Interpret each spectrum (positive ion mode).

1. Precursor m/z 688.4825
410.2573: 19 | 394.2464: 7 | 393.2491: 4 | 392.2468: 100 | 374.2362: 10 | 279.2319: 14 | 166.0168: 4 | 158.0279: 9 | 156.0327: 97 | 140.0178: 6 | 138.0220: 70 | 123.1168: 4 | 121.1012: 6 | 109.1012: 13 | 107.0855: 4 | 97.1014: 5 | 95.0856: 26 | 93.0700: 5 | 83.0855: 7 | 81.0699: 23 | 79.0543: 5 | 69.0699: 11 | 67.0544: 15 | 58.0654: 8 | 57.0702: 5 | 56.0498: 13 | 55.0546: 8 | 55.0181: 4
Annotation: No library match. No formula scored well. Low-mass fragments fit 109.1012 C8H13+, 95.0856 C7H11+, 81.0699 C6H9+, 67.0544 C5H7+, 56.0498 C3H6N+. Elutes at 9.3 min.

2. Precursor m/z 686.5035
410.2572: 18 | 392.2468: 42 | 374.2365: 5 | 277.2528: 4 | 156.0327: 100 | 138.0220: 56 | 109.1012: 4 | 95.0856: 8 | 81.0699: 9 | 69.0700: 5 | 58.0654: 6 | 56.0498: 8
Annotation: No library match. No formula scored well. Low-mass fragments fit 95.0856 C7H11+, 81.0699 C6H9+, 58.0654 C3H8N+, 56.0498 C3H6N+. Elutes at 9.3 min.

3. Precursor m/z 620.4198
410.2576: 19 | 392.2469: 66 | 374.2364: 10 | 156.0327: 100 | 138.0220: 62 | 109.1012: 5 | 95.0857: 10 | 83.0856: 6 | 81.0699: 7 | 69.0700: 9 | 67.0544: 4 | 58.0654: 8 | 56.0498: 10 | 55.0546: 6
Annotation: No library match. No formula scored well. Low-mass fragments fit 95.0857 C7H11+, 81.0699 C6H9+, 69.0700 C5H9+, 58.0654 C3H8N+, 56.0498 C3H6N+. Elutes at 9.3 min.

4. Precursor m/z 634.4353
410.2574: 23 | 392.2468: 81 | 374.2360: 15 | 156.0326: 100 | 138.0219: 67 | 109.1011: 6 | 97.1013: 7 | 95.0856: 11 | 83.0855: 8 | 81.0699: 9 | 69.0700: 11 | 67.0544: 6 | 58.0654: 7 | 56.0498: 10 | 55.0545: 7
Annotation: Ion formula probably C36H61ClN3O4+. Confidence 0.65. Elutes at 9.3 min.

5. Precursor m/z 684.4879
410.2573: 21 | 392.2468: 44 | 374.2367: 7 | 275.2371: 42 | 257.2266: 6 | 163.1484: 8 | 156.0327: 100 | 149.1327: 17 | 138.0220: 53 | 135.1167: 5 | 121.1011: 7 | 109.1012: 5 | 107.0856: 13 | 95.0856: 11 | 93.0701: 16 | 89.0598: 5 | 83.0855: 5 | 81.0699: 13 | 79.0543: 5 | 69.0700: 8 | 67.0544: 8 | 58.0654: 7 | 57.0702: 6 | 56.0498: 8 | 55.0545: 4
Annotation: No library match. Ranked ion formulas (unconfirmed): C38H70NO7S+ (100% of fragment height). Top candidate: [M+H]+ of C38H69NO7S. Low-mass fragments fit 149.1327 C11H17+, 107.0856 C8H11+, 95.0856 C7H11+, 93.0701 C7H9+, 81.0699 C6H9+. Elutes at 9.4 min.

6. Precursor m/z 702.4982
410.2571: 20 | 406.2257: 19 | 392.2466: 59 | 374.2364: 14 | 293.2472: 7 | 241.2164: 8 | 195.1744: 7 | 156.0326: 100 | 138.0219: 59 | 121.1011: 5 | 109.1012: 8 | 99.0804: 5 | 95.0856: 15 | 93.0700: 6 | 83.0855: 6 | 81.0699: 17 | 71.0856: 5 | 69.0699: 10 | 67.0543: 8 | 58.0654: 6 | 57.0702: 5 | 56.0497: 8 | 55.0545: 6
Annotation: Ion formula probably C38H72NO8S+. Confidence 0.53. Elutes at 9.4 min.

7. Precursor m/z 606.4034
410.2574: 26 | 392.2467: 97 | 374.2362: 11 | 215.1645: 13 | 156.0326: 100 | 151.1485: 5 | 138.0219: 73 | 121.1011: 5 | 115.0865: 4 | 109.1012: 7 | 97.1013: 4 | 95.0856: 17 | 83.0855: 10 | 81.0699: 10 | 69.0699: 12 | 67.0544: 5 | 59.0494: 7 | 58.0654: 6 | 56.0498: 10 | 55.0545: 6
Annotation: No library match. No formula scored well. Low-mass fragments fit 95.0856 C7H11+, 83.0855 C6H11+, 81.0699 C6H9+, 69.0699 C5H9+, 56.0498 C3H6N+. Elutes at 9.4 min.

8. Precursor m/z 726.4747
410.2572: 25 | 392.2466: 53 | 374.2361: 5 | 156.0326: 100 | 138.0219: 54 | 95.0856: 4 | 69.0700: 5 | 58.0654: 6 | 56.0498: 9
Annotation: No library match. No formula scored well. Low-mass fragments fit 58.0654 C3H8N+, 56.0498 C3H6N+. Elutes at 9.4 min.

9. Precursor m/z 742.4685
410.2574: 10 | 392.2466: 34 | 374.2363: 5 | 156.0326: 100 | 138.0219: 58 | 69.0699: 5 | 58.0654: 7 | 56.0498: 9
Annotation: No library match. No formula scored well. Low-mass fragments fit 69.0699 C5H9+, 58.0654 C3H8N+, 56.0498 C3H6N+. Elutes at 9.6 min.

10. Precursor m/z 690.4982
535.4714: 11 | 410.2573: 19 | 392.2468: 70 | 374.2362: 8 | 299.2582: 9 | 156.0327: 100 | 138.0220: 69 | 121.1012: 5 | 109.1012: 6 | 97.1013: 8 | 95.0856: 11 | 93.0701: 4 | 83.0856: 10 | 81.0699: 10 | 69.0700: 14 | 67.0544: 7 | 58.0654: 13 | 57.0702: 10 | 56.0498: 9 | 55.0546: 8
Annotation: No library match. No formula scored well. Low-mass fragments fit 95.0856 C7H11+, 83.0856 C6H11+, 81.0699 C6H9+, 69.0700 C5H9+, 58.0654 C3H8N+. Elutes at 9.7 min.

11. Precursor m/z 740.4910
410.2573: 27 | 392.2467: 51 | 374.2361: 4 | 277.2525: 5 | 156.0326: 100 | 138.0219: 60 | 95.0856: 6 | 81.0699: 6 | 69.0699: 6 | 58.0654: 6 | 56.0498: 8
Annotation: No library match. No formula scored well. Low-mass fragments fit 95.0856 C7H11+, 81.0699 C6H9+, 69.0699 C5H9+, 58.0654 C3H8N+, 56.0498 C3H6N+. Elutes at 9.8 min.

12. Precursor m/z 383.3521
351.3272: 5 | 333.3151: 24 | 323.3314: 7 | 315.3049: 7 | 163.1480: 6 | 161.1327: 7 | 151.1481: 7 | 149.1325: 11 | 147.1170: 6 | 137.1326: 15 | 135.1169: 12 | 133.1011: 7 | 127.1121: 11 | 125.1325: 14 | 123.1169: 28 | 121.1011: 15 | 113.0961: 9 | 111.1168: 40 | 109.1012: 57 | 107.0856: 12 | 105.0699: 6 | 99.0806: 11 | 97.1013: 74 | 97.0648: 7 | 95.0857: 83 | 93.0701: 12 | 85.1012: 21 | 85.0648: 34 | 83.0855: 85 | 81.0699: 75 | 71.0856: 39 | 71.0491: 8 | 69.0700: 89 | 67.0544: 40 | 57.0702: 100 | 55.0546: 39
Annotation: C24H47O3+; most likely C24H46O3 as [M+H]+. No structure assigned. Confidence 0.80. Elutes at 9.8 min.

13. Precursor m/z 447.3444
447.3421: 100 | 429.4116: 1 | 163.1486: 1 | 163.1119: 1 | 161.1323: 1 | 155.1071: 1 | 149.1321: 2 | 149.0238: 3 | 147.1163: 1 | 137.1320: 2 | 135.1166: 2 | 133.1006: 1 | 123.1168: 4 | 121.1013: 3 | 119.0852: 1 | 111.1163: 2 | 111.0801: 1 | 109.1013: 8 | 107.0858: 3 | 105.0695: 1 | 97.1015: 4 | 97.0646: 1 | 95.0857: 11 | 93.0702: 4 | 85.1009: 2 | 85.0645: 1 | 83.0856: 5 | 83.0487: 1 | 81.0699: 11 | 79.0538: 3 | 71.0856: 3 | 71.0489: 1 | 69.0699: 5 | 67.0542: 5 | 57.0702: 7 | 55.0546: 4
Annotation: Ion formula probably C26H48NaO4+. Confidence 0.54. Elutes at 9.8 min.

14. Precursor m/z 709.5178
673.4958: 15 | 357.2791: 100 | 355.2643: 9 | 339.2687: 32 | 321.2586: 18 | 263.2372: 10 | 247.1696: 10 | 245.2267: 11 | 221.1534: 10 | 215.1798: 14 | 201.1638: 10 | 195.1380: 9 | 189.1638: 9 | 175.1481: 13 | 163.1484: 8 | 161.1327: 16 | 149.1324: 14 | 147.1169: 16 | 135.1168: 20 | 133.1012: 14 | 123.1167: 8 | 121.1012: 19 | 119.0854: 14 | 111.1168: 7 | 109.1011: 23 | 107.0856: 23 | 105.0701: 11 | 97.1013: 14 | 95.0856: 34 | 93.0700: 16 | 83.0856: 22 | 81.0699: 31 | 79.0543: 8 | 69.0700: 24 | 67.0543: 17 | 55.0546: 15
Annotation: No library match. Ranked ion formulas (unconfirmed): C41H74O7P+ (100% of fragment height); C48H69O4+ (100% of fragment height). Top candidate: [M+H]+ of C41H73O7P. Precursor loses 2 H2O to 673.4958. Low-mass fragments fit 109.1011 C8H13+, 107.0856 C8H11+, 95.0856 C7H11+, 81.0699 C6H9+, 69.0700 C5H9+. Elutes at 9.9 min.

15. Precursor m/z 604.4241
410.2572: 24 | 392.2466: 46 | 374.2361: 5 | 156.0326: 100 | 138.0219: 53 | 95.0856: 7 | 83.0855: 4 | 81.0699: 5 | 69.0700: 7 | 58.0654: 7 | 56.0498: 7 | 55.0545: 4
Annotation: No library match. No formula scored well. Low-mass fragments fit 95.0856 C7H11+, 81.0699 C6H9+, 69.0700 C5H9+, 58.0654 C3H8N+, 56.0498 C3H6N+. Elutes at 9.9 min.

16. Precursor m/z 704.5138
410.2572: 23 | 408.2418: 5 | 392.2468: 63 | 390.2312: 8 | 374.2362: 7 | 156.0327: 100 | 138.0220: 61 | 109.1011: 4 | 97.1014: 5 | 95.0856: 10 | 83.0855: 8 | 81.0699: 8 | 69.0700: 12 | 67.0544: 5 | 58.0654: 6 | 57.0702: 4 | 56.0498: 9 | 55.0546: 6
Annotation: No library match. No formula scored well. Low-mass fragments fit 95.0856 C7H11+, 83.0855 C6H11+, 81.0699 C6H9+, 69.0700 C5H9+, 56.0498 C3H6N+. Elutes at 10.1 min.

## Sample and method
Source given for the study: community of bacterial strains
Acquired on: Q Exactive Plus
This injection: method: Q Exactive Plus, C18, positive mode; medium: marine broth; material: bacterial culture ethyl acetate extract; extract: ethyl acetate; setting: sponge outer cup
Study: 18 Bacterial Strains Cliona Patera 03092020
Tags: bacteria, marine, cliona patera
Repository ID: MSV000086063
